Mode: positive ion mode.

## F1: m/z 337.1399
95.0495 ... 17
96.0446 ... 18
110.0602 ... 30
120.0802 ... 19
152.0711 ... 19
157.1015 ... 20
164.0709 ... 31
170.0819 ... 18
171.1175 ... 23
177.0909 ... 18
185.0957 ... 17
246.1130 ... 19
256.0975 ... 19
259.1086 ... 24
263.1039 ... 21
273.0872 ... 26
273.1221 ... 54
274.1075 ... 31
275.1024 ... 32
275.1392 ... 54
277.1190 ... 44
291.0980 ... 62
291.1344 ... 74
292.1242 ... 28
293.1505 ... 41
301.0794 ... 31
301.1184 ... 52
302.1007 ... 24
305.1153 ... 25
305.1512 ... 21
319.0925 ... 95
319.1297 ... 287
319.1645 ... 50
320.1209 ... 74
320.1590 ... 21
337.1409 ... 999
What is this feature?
Likely formula C16H20N2O6 ([M+H]+, ion C16H21N2O6+). (p = 0.76). Retention time: 47 s.
Fragment ions: 337.1409: C16H21N2O6+ (precursor); 319.1297: C16H19N2O5+ loss of H2O; 301.1184: C16H17N2O4+ loss of 2 H2O; 293.1505: C15H21N2O4+ loss of CO2; 291.1344: C15H19N2O4+ loss of CH2O2; 291.0980: C14H15N2O5+ loss of C2H6O; 277.1190: C14H17N2O4+ loss of C2H4O2; 275.1392: C15H19N2O3+ loss of CH2O3; 275.1024: C14H15N2O4+ loss of C2H6O2; 274.1075: C15H16NO4+ loss of CH5NO2; 273.0872: C14H13N2O4+ loss of C2H8O2; 259.1086: C14H15N2O3+ loss of C2H6O3; 256.0975: C15H14NO3+ loss of CH7NO3; 246.1130: C14H16NO3+ loss of C2H5NO3; 185.0957: C13H13O+; 177.0909: C11H13O2+; 171.1175: C13H15+; 170.0819: C8H12NO3+; 164.0709: C9H10NO2+; 157.1015: C12H13+; 152.0711: C8H10NO2+; 120.0802: C8H10N+; 110.0602: C6H8NO+; 96.0446: C5H6NO+; 95.0495: C6H7O+

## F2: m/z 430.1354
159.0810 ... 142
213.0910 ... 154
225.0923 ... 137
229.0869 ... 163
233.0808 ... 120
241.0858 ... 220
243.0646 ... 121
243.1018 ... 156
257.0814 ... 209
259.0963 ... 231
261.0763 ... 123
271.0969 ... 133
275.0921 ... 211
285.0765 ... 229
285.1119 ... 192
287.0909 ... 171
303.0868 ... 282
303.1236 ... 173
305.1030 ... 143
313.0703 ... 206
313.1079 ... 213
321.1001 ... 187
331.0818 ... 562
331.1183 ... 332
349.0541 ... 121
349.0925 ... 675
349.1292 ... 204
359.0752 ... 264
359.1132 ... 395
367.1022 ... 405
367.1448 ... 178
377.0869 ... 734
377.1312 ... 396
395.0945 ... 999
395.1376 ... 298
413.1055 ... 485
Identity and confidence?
The ion is C18H24NO11+. (p = 0.98). Retention time: 47 s.
Fragment ions: 377.1312: C15H23NO10+•; 377.0869: C18H17O9+ loss of 2 H2O + NH3; 367.1022: C17H19O9+ loss of CH5NO2; 349.0925: C17H17O8+ loss of CH7NO3; 331.0818: C17H15O7+ loss of CH9NO4; 313.0703: C17H13O6+; 305.1030: C16H17O6+; 303.1236: C17H19O5+; 303.0868: C16H15O6+; 287.0909: C16H15O5+; 285.1119: C17H17O4+; 285.0765: C16H13O5+; 275.0921: C15H15O5+; 271.0969: C16H15O4+; 261.0763: C14H13O5+; 259.0963: C15H15O4+; 257.0814: C15H13O4+; 243.1018: C15H15O3+; 241.0858: C15H13O3+; 233.0808: C13H13O4+; 229.0869: C14H13O3+; 213.0910: C14H13O2+; 159.0810: C11H11O+

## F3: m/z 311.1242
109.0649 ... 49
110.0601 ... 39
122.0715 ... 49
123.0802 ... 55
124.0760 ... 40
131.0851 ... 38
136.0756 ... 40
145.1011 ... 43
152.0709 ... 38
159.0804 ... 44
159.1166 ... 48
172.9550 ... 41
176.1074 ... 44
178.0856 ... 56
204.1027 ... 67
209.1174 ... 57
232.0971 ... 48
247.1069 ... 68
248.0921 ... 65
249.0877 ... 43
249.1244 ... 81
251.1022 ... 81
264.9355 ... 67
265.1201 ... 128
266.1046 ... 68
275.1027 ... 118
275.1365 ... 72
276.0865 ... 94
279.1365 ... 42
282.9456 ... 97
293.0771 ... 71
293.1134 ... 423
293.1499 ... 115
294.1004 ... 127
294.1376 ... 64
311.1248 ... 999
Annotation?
Likely formula C14H18N2O6 ([M+H]+, ion C14H19N2O6+). (p = 0.84). Retention time: 47 s.
Fragment ions: 311.1248: C14H19N2O6+ (precursor); 293.1134: C14H17N2O5+ loss of H2O; 276.0865: C14H14NO5+ loss of H2O + NH3; 275.1027: C14H15N2O4+ loss of 2 H2O; 251.1022: C12H15N2O4+ loss of C2H4O2; 249.1244: C13H17N2O3+ loss of CH2O3; 249.0877: C12H13N2O4+ loss of C2H6O2; 248.0921: C13H14NO4+ loss of CH5NO2; 247.1069: C13H15N2O3+ loss of CH2O2 + H2O; 232.0971: C13H14NO3+ loss of CH5NO3; 209.1174: C12H17O3+; 204.1027: C12H14NO2+; 178.0856: C10H12NO2+; 176.1074: C11H14NO+; 159.1166: C12H15+; 159.0804: C11H11O+; 152.0709: C8H10NO2+; 145.1011: C11H13+; 136.0756: C8H10NO+; 131.0851: C10H11+; 124.0760: C7H10NO+; 123.0802: C8H11O+; 110.0601: C6H8NO+; 109.0649: C7H9O+

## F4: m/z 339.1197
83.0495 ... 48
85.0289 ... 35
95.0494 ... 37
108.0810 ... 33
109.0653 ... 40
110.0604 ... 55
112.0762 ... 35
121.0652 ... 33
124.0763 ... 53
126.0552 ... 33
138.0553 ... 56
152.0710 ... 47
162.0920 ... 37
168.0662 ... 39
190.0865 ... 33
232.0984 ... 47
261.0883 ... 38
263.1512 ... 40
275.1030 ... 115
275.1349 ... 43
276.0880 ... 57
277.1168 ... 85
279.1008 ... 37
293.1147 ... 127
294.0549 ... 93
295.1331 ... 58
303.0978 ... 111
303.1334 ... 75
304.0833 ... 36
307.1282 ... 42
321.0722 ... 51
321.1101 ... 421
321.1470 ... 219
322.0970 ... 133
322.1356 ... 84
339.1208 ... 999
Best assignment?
Ion formula probably C15H19N2O7+. A better scan would help confirm this. Retention time: 56 s.

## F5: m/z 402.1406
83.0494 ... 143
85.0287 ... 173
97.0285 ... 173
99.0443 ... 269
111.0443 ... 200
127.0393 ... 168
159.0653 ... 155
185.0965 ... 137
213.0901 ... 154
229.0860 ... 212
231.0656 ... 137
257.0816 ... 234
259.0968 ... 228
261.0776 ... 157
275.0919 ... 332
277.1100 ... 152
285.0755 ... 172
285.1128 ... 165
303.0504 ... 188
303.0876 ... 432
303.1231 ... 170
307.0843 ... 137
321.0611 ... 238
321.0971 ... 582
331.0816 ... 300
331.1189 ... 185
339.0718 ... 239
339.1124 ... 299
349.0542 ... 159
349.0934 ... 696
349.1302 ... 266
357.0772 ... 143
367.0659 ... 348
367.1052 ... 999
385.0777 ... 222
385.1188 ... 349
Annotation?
Likely formula C17H20O10 ([M+NH4]+, ion C17H24NO10+). (p = 0.95). Retention time: 58 s.
Fragment ions: 339.0718: C15H15O9+ loss of C2H9NO; 331.0816: C17H15O7+ loss of H9NO3; 321.0971: C16H17O7+ loss of CH7NO3; 321.0611: C15H13O8+ loss of C2H11NO2; 303.0876: C16H15O6+ loss of CH9NO4; 303.0504: C15H11O7+ loss of C2H13NO3; 285.0755: C16H13O5+; 275.0919: C15H15O5+; 259.0968: C15H15O4+; 257.0816: C15H13O4+; 229.0860: C14H13O3+; 185.0965: C13H13O+; 159.0653: C7H11O4+; 127.0393: C6H7O3+; 111.0443: C6H7O2+; 99.0443: C5H7O2+; 97.0285: C5H5O2+; 85.0287: C4H5O2+; 83.0494: C5H7O+

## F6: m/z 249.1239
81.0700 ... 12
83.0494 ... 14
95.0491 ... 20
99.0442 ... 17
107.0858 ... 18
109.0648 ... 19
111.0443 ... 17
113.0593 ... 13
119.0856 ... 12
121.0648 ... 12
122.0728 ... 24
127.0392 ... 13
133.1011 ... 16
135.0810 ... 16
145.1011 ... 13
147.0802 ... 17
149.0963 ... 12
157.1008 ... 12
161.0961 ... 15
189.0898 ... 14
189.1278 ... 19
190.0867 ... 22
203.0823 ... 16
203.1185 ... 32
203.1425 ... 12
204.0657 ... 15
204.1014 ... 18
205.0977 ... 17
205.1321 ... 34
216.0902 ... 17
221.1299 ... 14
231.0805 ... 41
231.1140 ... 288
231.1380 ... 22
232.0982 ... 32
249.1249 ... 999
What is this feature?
Ion formula probably C13H17N2O3+. Retention time: 58 s.

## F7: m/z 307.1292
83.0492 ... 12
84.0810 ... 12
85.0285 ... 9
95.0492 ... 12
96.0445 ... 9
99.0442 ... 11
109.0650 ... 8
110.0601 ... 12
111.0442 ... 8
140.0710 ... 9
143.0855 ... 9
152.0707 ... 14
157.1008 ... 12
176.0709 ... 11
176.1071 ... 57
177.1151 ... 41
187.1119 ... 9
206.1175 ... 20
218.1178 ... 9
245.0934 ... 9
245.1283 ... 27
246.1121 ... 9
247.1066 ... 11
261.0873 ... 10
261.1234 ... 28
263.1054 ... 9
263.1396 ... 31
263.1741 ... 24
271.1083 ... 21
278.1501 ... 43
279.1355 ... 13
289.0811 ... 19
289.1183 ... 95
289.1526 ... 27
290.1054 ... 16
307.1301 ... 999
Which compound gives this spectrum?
Ion formula probably C15H19N2O5+. (p = 0.88). Retention time: 59 s.
Fragment ions: 307.1301: C15H19N2O5+ (precursor); 289.1183: C15H17N2O4+ loss of H2O; 271.1083: C15H15N2O3+ loss of 2 H2O; 263.1396: C14H19N2O3+ loss of CO2; 261.1234: C14H17N2O3+ loss of CH2O2; 261.0873: C13H13N2O4+ loss of C2H6O; 246.1121: C14H16NO3+ loss of CH3NO2; 245.1283: C14H17N2O2+ loss of CH2O3; 218.1178: C13H16NO2+ loss of C2H3NO3; 206.1175: C12H16NO2+; 187.1119: C13H15O+; 177.1151: C11H15NO+•; 176.1071: C11H14NO+; 176.0709: C10H10NO2+; 157.1008: C12H13+; 152.0707: C8H10NO2+; 143.0855: C11H11+; 140.0710: C7H10NO2+; 111.0442: C6H7O2+; 110.0601: C6H8NO+; 109.0650: C7H9O+; 99.0442: C5H7O2+; 96.0445: C5H6NO+; 95.0492: C6H7O+; 85.0285: C4H5O2+; 84.0810: C5H10N+; 83.0492: C5H7O+

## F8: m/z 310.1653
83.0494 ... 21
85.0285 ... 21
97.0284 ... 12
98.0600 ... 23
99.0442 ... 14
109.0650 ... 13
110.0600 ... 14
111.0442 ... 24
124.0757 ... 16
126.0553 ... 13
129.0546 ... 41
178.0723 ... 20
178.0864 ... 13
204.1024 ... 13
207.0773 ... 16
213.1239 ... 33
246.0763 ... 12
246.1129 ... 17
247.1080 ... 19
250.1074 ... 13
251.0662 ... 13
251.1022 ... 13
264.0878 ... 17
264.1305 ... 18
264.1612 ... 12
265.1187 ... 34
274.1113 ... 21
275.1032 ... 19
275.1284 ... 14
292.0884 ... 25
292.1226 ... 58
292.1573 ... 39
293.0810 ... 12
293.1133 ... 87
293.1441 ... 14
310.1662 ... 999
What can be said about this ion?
The ion is C16H24NO5+. Another ion of the same compound would help confirm this. Retention time: 59 s.

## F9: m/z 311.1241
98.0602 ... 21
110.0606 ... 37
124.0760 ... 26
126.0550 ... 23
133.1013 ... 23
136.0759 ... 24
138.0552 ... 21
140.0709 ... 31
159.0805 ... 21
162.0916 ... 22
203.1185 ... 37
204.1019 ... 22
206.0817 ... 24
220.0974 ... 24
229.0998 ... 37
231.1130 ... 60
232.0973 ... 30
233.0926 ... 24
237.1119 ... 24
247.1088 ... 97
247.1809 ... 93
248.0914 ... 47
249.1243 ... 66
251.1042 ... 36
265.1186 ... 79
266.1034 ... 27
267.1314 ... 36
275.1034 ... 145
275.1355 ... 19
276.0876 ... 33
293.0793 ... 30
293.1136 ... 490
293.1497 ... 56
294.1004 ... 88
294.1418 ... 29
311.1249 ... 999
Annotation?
Likely formula C14H18N2O6 ([M+H]+, ion C14H19N2O6+). (p = 0.87). Retention time: 62 s.
Fragment ions: 311.1249: C14H19N2O6+ (precursor); 293.1136: C14H17N2O5+ loss of H2O; 276.0876: C14H14NO5+ loss of H2O + NH3; 275.1034: C14H15N2O4+ loss of 2 H2O; 266.1034: C13H16NO5+ loss of CH3NO; 265.1186: C13H17N2O4+ loss of CH2O2; 249.1243: C13H17N2O3+ loss of CH2O3; 248.0914: C13H14NO4+ loss of CH5NO2; 247.1088: C13H15N2O3+ loss of CH2O2 + H2O; 237.1119: C13H17O4+ loss of CH2N2O2; 233.0926: C12H13N2O3+ loss of C2H6O3; 232.0973: C13H14NO3+ loss of CH5NO3; 231.1130: C13H15N2O2+ loss of CH4O4; 220.0974: C12H14NO3+ loss of C2H5NO3; 206.0817: C11H12NO3+; 204.1019: C12H14NO2+; 203.1185: C12H15N2O+; 162.0916: C10H12NO+; 159.0805: C11H11O+; 140.0709: C7H10NO2+; 138.0552: C7H8NO2+; 136.0759: C8H10NO+; 133.1013: C10H13+; 126.0550: C6H8NO2+; 124.0760: C7H10NO+; 110.0606: C6H8NO+; 98.0602: C5H8NO+

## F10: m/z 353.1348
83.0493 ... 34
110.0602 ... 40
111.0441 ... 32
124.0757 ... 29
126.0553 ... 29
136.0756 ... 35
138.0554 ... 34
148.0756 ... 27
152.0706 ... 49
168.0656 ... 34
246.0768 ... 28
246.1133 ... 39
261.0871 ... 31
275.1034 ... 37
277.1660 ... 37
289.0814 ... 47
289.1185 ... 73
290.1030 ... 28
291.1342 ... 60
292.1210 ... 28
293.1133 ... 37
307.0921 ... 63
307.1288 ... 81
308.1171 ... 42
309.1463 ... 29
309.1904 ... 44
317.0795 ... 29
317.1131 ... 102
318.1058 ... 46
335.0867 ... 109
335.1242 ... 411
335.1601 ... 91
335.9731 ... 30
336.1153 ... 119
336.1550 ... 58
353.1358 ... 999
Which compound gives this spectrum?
Ion formula probably C16H21N2O7+. (p = 0.85). Retention time: 62 s.
Fragment ions: 353.1358: C16H21N2O7+ (precursor); 335.1242: C16H19N2O6+ loss of H2O; 317.1131: C16H17N2O5+ loss of 2 H2O; 307.1288: C15H19N2O5+ loss of CH2O2; 307.0921: C14H15N2O6+ loss of C2H6O; 293.1133: C14H17N2O5+ loss of C2H4O2; 291.1342: C15H19N2O4+ loss of CH2O3; 290.1030: C15H16NO5+ loss of CH5NO2; 289.1185: C15H17N2O4+ loss of CH2O2 + H2O; 289.0814: C14H13N2O5+ loss of C2H8O2; 275.1034: C14H15N2O4+ loss of C2H6O3; 261.0871: C13H13N2O4+ loss of C3H8O3; 246.1133: C14H16NO3+; 246.0768: C13H12NO4+; 168.0656: C8H10NO3+; 152.0706: C8H10NO2+; 148.0756: C9H10NO+; 138.0554: C7H8NO2+; 136.0756: C8H10NO+; 126.0553: C6H8NO2+; 124.0757: C7H10NO+; 111.0441: C6H7O2+; 110.0602: C6H8NO+; 83.0493: C5H7O+

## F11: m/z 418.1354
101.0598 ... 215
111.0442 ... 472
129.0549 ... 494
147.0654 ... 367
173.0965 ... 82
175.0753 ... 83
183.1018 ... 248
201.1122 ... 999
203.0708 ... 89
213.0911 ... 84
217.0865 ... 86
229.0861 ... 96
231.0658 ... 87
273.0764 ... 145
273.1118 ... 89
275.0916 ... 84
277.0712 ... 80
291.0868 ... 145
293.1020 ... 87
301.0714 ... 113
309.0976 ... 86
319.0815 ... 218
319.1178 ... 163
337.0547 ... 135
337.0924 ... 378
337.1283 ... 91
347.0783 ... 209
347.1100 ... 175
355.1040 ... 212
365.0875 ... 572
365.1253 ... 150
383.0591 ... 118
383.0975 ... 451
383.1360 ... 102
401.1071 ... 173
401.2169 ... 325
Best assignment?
Likely formula C17H20O11 ([M+NH4]+, ion C17H24NO11+). (p = 0.89). Retention time: 63 s.
Fragment ions: 401.1071: C17H21O11+ loss of NH3; 383.0975: C17H19O10+ loss of H2O + NH3; 365.0875: C17H17O9+ loss of 2 H2O + NH3; 337.0924: C16H17O8+ loss of CH7NO3; 337.0547: C15H13O9+ loss of C2H11NO2; 319.0815: C16H15O7+ loss of CH9NO4; 309.0976: C15H17O7+; 301.0714: C16H13O6+; 293.1020: C15H17O6+; 291.0868: C15H15O6+; 277.0712: C14H13O6+; 275.0916: C15H15O5+; 273.1118: C16H17O4+; 273.0764: C15H13O5+; 229.0861: C14H13O3+; 217.0865: C13H13O3+; 213.0911: C14H13O2+; 203.0708: C12H11O3+; 201.1122: C10H17O4+; 183.1018: C10H15O3+; 175.0753: C11H11O2+; 173.0965: C12H13O+; 147.0654: C6H11O4+; 129.0549: C6H9O3+; 111.0442: C6H7O2+; 101.0598: C5H9O2+

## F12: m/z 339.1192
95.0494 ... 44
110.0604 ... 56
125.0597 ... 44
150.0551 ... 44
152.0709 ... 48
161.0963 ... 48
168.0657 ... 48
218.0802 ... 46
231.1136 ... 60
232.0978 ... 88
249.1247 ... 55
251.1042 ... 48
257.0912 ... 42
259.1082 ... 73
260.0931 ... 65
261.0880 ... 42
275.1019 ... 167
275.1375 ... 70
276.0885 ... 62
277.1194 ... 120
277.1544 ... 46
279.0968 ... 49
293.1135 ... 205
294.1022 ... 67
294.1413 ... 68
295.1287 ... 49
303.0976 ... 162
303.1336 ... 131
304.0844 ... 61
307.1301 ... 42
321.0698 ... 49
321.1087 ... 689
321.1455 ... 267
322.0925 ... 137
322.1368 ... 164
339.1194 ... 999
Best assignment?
Likely formula C15H18N2O7 ([M+H]+, ion C15H19N2O7+). (p = 0.87). Retention time: 66 s.
Fragment ions: 339.1194: C15H19N2O7+ (precursor); 322.0925: C15H16NO7+ loss of NH3; 321.1087: C15H17N2O6+ loss of H2O; 303.0976: C15H15N2O5+ loss of 2 H2O; 295.1287: C14H19N2O5+ loss of CO2; 293.1135: C14H17N2O5+ loss of CH2O2; 279.0968: C13H15N2O5+ loss of C2H4O2; 277.1194: C14H17N2O4+ loss of CH2O3; 275.1019: C14H15N2O4+ loss of CH2O2 + H2O; 261.0880: C13H13N2O4+ loss of C2H6O3; 259.1082: C14H15N2O3+ loss of CH4O4; 232.0978: C13H14NO3+; 231.1136: C13H15N2O2+; 168.0657: C8H10NO3+; 161.0963: C11H13O+; 152.0709: C8H10NO2+; 150.0551: C8H8NO2+; 125.0597: C7H9O2+; 110.0604: C6H8NO+; 95.0494: C6H7O+

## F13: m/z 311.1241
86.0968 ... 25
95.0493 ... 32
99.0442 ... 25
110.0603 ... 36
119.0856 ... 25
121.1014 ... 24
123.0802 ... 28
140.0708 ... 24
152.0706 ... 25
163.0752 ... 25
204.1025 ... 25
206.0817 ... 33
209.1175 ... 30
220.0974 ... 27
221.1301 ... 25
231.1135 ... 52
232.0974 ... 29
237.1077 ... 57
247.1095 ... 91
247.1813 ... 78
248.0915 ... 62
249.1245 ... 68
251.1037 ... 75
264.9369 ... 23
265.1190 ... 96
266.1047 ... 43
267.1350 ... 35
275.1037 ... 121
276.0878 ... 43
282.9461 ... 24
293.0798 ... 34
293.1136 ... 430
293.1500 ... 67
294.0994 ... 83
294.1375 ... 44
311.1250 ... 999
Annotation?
Likely formula C14H18N2O6 ([M+H]+, ion C14H19N2O6+). (p = 0.85). Retention time: 68 s.
Fragment ions: 311.1250: C14H19N2O6+ (precursor); 293.1136: C14H17N2O5+ loss of H2O; 276.0878: C14H14NO5+ loss of H2O + NH3; 275.1037: C14H15N2O4+ loss of 2 H2O; 267.1350: C13H19N2O4+ loss of CO2; 265.1190: C13H17N2O4+ loss of CH2O2; 251.1037: C12H15N2O4+ loss of C2H4O2; 249.1245: C13H17N2O3+ loss of CH2O3; 248.0915: C13H14NO4+ loss of CH5NO2; 232.0974: C13H14NO3+ loss of CH5NO3; 231.1135: C13H15N2O2+ loss of CH4O4; 220.0974: C12H14NO3+ loss of C2H5NO3; 209.1175: C12H17O3+; 206.0817: C11H12NO3+; 204.1025: C12H14NO2+; 163.0752: C10H11O2+; 152.0706: C8H10NO2+; 140.0708: C7H10NO2+; 123.0802: C8H11O+; 121.1014: C9H13+; 119.0856: C9H11+; 110.0603: C6H8NO+; 99.0442: C5H7O2+; 95.0493: C6H7O+; 86.0968: C5H12N+

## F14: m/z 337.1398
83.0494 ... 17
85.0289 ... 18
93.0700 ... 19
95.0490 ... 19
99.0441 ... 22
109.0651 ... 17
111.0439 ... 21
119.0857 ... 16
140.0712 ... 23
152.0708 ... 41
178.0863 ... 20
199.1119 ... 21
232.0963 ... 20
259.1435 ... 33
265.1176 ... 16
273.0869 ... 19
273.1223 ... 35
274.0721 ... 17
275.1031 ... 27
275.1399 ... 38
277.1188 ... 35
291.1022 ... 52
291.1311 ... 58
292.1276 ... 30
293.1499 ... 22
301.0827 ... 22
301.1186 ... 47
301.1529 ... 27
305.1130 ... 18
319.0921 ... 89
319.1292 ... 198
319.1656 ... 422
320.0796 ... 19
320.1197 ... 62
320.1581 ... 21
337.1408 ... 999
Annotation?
Ion formula probably C16H21N2O6+. A better scan would help confirm this. Retention time: 68 s.

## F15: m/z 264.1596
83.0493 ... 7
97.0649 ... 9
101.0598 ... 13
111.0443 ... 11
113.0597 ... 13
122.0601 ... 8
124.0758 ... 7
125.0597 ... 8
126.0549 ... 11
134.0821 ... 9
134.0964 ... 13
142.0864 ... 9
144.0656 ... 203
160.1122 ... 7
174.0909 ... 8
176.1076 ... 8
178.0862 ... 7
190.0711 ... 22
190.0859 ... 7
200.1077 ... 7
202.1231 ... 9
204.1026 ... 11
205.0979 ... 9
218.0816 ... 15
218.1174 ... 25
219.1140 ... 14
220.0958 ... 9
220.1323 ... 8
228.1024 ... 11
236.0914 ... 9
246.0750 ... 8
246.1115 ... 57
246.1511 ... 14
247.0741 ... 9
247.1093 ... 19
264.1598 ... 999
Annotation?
Ion formula probably C15H22NO3+. (p = 0.89). Retention time: 69 s.
Fragment ions: 264.1598: C15H22NO3+ (precursor); 218.1174: C13H16NO2+ loss of C2H6O; 204.1026: C12H14NO2+ loss of C3H8O; 202.1231: C13H16NO+ loss of C2H6O2; 174.0909: C11H12NO+ loss of C4H10O2; 144.0656: C6H10NO3+; 142.0864: C7H12NO2+; 134.0964: C9H12N+; 134.0821: C5H12NO3+; 126.0549: C6H8NO2+; 122.0601: C7H8NO+; 113.0597: C6H9O2+; 111.0443: C6H7O2+; 101.0598: C5H9O2+; 97.0649: C6H9O+

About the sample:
Source given for the study: environmental samples
MS platform: Q Exactive
Study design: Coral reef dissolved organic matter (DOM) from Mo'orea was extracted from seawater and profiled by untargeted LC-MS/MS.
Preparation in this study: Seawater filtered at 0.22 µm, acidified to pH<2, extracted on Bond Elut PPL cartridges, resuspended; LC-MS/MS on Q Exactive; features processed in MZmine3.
Method: Q Exactive LC-MS/MS, PPL extract
Setting: coral reef, Mo'orea
Material: seawater DOM (PPL extract)
Study: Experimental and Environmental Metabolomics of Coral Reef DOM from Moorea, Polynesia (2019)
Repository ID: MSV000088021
